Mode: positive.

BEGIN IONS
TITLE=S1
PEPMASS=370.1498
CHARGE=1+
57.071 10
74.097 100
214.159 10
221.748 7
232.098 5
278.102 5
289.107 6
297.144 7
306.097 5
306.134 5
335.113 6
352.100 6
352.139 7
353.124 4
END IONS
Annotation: Best ion formula, uncertain: C17H24NO8+. Elutes at 2.9 min.
Peaks:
- 57.071 C4H9+
- 74.097 C4H12N+
- 232.098 C13H14NO3+
- 278.102 C14H16NO5+ loss of C3H8O3
- 306.134 C16H20NO5+ loss of CH2O2 + H2O
- 335.113 C17H19O7+ loss of H2O + NH3
- 352.139 C17H22NO7+ loss of H2O
- 353.124 C17H21O8+ loss of NH3

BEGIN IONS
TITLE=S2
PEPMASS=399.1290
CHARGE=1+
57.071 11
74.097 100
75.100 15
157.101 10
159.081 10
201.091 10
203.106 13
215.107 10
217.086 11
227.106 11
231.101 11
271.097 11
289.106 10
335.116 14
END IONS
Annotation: Best ion formula, uncertain: C18H23O10+. A better scan would help confirm this. Much of the strong signal is not assigned to this ion. Elutes at 3.2 min.

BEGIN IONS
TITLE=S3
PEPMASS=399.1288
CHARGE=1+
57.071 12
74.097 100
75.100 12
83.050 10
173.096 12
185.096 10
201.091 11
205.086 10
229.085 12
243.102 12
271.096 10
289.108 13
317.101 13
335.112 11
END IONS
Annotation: Ion C18H23O10+, likely [M+H]+ of C18H22O10; structure open. Much of the strong signal is not assigned to this ion. Elutes at 3.0 min.

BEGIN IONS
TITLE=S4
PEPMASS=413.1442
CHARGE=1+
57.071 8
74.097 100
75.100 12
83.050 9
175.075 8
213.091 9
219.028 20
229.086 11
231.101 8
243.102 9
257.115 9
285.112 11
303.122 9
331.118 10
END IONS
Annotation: Best ion formula, uncertain: C19H25O10+. A better scan would help confirm this. Much of the strong signal is not assigned to this ion. Elutes at 2.9 min.

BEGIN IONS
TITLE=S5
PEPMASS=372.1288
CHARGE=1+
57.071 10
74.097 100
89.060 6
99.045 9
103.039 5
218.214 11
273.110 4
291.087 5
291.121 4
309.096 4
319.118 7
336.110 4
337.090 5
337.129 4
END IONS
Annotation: Best ion formula, uncertain: C16H22NO9+. Elutes at 2.8 min.
Peaks:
- 57.071 C4H9+
- 89.060 C4H9O2+
- 99.045 C5H7O2+
- 103.039 C4H7O3+
- 291.087 C15H15O6+ loss of CH7NO3

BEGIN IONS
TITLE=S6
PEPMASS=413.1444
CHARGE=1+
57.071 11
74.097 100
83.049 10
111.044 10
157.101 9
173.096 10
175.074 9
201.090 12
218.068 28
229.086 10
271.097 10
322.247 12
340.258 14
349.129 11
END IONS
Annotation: Best ion formula, uncertain: C19H25O10+. Much of the strong signal is not assigned to this ion. Elutes at 3.1 min.

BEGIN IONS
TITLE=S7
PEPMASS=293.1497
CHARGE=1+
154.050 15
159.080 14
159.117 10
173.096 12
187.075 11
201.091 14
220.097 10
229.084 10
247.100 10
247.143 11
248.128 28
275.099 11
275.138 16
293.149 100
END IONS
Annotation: Best ion formula, uncertain: C15H21N2O4+. A better scan would help confirm this. Elutes at 2.9 min.
Structure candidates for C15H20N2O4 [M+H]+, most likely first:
- 0.13 Bripiodionen, CC(C)C1OC(=C2C(=O)C(CC(N)=O)N=C2O)C=CC1C
- 0.87 none of these
Peaks:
- 154.050 C7H8NO3+
- 159.080 C11H11O+
- 159.117 C12H15+
- 173.096 C12H13O+
- 187.075 C12H11O2+
- 201.091 C13H13O2+ loss of C2H8N2O2
- 220.097 C12H14NO3+ loss of C3H7NO
- 248.128 C14H18NO3+ loss of CH3NO
- 293.149 C15H21N2O4+ (precursor)

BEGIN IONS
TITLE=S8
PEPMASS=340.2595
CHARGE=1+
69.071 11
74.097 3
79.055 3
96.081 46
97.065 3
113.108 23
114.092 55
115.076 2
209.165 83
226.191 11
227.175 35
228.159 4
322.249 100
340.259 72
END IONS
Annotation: Ion formula C18H34N3O3+; adduct and structure open. Elutes at 3.1 min.
Peaks:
- 69.071 C5H9+
- 96.081 C6H10N+
- 113.108 C6H13N2+
- 114.092 C6H12NO+
- 209.165 C12H21N2O+
- 226.191 C12H24N3O+
- 227.175 C12H23N2O2+
- 340.259 C18H34N3O3+ (precursor)

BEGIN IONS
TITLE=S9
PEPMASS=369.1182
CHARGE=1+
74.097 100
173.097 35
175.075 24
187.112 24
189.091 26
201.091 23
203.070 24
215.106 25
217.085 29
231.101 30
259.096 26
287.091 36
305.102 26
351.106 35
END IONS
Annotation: Ion C17H21O9+, likely [M+H]+ of C17H20O9; structure open. Elutes at 2.9 min.
Peaks:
- 173.097 C12H13O+
- 175.075 C11H11O2+
- 187.112 C13H15O+
- 189.091 C12H13O2+
- 201.091 C13H13O2+
- 203.070 C12H11O3+
- 215.106 C14H15O2+
- 231.101 C14H15O3+
- 305.102 C16H17O6+ loss of CH2O2 + H2O

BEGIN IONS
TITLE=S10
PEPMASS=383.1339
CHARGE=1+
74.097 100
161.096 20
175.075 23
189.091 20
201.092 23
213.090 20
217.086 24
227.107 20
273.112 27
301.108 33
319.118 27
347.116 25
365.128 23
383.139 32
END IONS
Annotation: Ion C18H23O9+, likely [M+H]+ of C18H22O9; structure open. Elutes at 2.8 min.
Peaks:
- 161.096 C11H13O+
- 175.075 C11H11O2+
- 189.091 C12H13O2+
- 201.092 C13H13O2+
- 217.086 C13H13O3+
- 227.107 C15H15O2+
- 273.112 C16H17O4+
- 301.108 C17H17O5+ loss of CH6O4
- 319.118 C17H19O6+ loss of CH2O2 + H2O
- 383.139 C18H23O9+ (precursor)

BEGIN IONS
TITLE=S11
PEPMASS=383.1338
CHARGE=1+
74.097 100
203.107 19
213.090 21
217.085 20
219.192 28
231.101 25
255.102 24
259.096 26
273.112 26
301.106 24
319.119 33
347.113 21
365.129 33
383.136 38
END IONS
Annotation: Ion formula C18H23O9+; adduct and structure open. A better scan would help confirm this. Elutes at 2.9 min.

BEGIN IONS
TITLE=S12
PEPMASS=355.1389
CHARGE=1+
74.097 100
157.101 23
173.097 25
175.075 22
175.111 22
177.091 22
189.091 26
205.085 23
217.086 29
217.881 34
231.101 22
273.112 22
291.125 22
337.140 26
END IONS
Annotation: Ion C17H23O8+, likely [M+H]+ of C17H22O8; structure open. Elutes at 2.9 min.
Peaks:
- 157.101 C12H13+
- 173.097 C12H13O+
- 177.091 C11H13O2+
- 189.091 C12H13O2+
- 217.086 C13H13O3+

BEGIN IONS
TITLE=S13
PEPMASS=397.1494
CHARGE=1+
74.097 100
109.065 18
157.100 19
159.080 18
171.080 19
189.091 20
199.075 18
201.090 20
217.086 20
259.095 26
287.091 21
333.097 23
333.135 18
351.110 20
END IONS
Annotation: Best ion formula, uncertain: C19H25O9+. Elutes at 2.8 min.

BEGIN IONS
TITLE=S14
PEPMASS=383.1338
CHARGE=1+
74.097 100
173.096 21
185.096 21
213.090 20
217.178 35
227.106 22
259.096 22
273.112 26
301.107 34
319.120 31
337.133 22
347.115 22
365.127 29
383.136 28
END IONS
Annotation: Ion formula C18H23O9+; adduct and structure open. A better scan would help confirm this. Elutes at 3.0 min.

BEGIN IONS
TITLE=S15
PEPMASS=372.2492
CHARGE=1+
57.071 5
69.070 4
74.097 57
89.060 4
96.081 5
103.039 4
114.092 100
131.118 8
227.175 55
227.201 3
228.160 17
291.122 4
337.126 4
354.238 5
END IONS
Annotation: Ion C18H34N3O5+, likely [M+H]+ of C18H33N3O5; structure open. Elutes at 3.1 min.
Peaks:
- 57.071 C4H9+
- 74.097 C4H12N+
- 96.081 C6H10N+
- 114.092 C6H12NO+
- 131.118 C6H15N2O+
- 227.175 C12H23N2O2+
- 228.160 C12H22NO3+

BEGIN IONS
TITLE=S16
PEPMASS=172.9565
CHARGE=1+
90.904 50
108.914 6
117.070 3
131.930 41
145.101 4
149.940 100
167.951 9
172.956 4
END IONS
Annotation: Likely inorganic or metal-containing ion. Elutes at 2.9 min.

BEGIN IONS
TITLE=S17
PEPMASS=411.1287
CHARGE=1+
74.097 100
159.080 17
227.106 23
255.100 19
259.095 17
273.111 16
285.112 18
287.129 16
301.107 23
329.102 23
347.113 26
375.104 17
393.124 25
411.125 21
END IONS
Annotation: Ion formula C19H23O10+; adduct and structure open. A better scan would help confirm this. Elutes at 3.0 min.

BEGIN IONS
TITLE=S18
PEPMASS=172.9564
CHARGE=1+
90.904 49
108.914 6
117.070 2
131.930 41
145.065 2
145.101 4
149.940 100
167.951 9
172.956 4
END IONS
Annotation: Likely inorganic or metal-containing ion. Elutes at 3.0 min.

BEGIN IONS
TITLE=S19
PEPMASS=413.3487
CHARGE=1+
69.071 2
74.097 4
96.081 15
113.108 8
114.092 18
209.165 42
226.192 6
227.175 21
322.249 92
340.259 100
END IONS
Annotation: Small ions: 114.092 C6H12NO+, 113.108 C6H13N2+, 96.081 C6H10N+. No confident formula. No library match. Elutes at 3.1 min.

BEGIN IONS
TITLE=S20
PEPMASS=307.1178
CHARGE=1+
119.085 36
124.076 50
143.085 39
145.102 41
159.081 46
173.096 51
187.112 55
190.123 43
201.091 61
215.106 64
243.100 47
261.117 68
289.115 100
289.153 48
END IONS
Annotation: Small ions: 159.081 C11H11O+, 145.102 C11H13+, 124.076 C7H10NO+. No confident formula. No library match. Elutes at 2.9 min.

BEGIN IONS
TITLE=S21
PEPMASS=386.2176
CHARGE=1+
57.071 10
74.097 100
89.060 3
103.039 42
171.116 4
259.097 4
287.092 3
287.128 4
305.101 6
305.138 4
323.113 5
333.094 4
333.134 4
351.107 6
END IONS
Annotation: Best ion formula, uncertain: C19H32NO7+. This spectrum alone may not be enough to confirm it. Elutes at 3.3 min.
Peaks:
- 57.071 C4H9+
- 74.097 C4H12N+
- 103.039 C4H7O3+

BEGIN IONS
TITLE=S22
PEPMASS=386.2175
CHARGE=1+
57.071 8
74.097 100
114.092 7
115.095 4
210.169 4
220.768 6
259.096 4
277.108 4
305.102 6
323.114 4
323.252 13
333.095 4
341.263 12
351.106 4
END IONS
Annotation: Best ion formula, uncertain: C19H32NO7+. This spectrum alone may not be enough to confirm it. Elutes at 3.0 min.
Peaks:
- 57.071 C4H9+
- 74.097 C4H12N+
- 114.092 C6H12NO+

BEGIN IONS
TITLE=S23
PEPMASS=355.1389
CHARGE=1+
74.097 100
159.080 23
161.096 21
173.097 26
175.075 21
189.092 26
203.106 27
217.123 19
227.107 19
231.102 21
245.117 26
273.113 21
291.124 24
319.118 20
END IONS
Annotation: Ion C17H23O8+, likely [M+H]+ of C17H22O8; structure open. Elutes at 3.1 min.
Peaks:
- 159.080 C11H11O+
- 161.096 C11H13O+
- 173.097 C12H13O+
- 175.075 C11H11O2+
- 189.092 C12H13O2+
- 217.123 C14H17O2+
- 227.107 C15H15O2+
- 231.102 C14H15O3+
- 245.117 C15H17O3+
- 273.113 C16H17O4+ loss of CH6O4
- 291.124 C16H19O5+ loss of CH2O2 + H2O
- 319.118 C17H19O6+ loss of 2 H2O

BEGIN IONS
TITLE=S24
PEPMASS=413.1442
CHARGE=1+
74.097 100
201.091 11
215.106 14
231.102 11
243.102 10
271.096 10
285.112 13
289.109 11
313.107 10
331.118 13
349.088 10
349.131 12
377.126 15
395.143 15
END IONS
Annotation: Best ion formula, uncertain: C19H25O10+. Elutes at 3.0 min.

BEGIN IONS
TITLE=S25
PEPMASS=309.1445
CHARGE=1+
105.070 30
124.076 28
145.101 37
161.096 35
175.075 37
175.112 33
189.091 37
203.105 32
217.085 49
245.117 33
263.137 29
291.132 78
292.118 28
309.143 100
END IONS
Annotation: Precursor loses NH3 to 292.118. Small ions: 124.076 C7H10NO+, 105.070 C8H9+. No confident formula. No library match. Elutes at 3.0 min.

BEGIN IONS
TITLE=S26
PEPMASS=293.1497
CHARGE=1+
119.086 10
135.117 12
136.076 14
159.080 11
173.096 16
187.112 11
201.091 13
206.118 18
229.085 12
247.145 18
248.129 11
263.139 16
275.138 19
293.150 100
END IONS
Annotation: Best ion formula, uncertain: C15H21N2O4+. Elutes at 3.2 min.
Peaks:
- 119.086 C9H11+
- 135.117 C10H15+
- 136.076 C8H10NO+
- 159.080 C11H11O+
- 173.096 C12H13O+
- 187.112 C13H15O+
- 201.091 C13H13O2+ loss of C2H8N2O2
- 206.118 C12H16NO2+ loss of C3H5NO2
- 247.145 C14H19N2O2+ loss of CH2O2
- 248.129 C14H18NO3+ loss of CH3NO
- 263.139 C14H19N2O3+ loss of CH2O
- 293.150 C15H21N2O4+ (precursor)

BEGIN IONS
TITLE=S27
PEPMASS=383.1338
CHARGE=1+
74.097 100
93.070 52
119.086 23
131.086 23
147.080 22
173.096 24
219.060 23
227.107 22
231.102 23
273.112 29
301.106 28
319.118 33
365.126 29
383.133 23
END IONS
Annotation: Ion C18H23O9+, likely [M+H]+ of C18H22O9; structure open. Elutes at 3.1 min.
Peaks:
- 93.070 C7H9+
- 119.086 C9H11+
- 131.086 C10H11+
- 147.080 C10H11O+
- 173.096 C12H13O+
- 227.107 C15H15O2+
- 231.102 C14H15O3+
- 273.112 C16H17O4+
- 319.118 C17H19O6+ loss of CH2O2 + H2O
- 383.133 C18H23O9+ (precursor)

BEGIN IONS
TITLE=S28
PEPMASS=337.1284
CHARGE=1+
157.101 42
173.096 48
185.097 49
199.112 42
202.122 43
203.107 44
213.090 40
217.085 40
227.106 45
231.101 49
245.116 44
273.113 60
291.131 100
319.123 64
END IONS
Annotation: Precursor loses CH2O2 + H2O to 273.113. Small ions: 173.096 C12H13O+, 157.101 C12H13+. No confident formula. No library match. Elutes at 3.2 min.

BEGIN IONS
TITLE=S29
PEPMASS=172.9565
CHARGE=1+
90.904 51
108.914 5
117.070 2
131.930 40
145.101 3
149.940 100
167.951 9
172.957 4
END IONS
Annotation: Likely inorganic or metal-containing ion. Elutes at 3.2 min.

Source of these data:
Source given for the study: environmental samples
MS platform: Q Exactive
Method: LC-MS/MS positive mode, Q Exactive
Setting: shipboard incubation experiment
Material: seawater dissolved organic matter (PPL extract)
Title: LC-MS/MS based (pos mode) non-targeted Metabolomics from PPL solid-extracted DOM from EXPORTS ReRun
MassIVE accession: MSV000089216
